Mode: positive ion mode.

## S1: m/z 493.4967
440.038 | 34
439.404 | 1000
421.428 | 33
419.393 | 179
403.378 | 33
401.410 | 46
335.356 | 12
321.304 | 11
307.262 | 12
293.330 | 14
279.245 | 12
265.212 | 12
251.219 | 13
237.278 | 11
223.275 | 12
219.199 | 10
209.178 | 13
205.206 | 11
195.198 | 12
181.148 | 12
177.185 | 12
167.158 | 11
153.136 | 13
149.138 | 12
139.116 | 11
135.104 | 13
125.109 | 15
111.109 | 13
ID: Best ion formula, uncertain: C33H65O2+. This scan alone may not settle the call. Much of the strong signal is not assigned to this ion. It comes off at 1475 s.

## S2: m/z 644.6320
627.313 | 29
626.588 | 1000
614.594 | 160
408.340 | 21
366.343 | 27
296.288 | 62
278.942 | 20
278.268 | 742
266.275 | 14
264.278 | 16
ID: The ion is C43H82NO2+. This scan alone may not settle the call. Much of the strong signal is not assigned to this ion. It comes off at 1473 s.

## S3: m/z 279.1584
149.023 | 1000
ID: Ion C16H23O4+, likely [M+H]+ of C16H22O4; structure open. This scan alone may not settle the call. Confidence 0.81. It comes off at 1474 s.
Fragment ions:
- m/z 149.023 C8H5O3+ (C8H18O lost)
Possible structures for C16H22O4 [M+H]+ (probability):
- Dibutyl phthalate, CCCCOC(=O)c1ccccc1C(=O)OCCCC: 25%
- Diisobutyl phthalate, CC(C)COC(=O)c1ccccc1C(=O)OCC(C)C: 7%
- Octyl hydrogen phthalate, CCCCCCCCOC(=O)c1ccccc1C(=O)O: 5%
- other: 63%

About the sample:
Sample origin: Homo sapiens
This injection: extract: modified Folch chloroform/methanol; method: LC-MS positive mode, Orbitrap Velos, CSH column; material: plasma
Study: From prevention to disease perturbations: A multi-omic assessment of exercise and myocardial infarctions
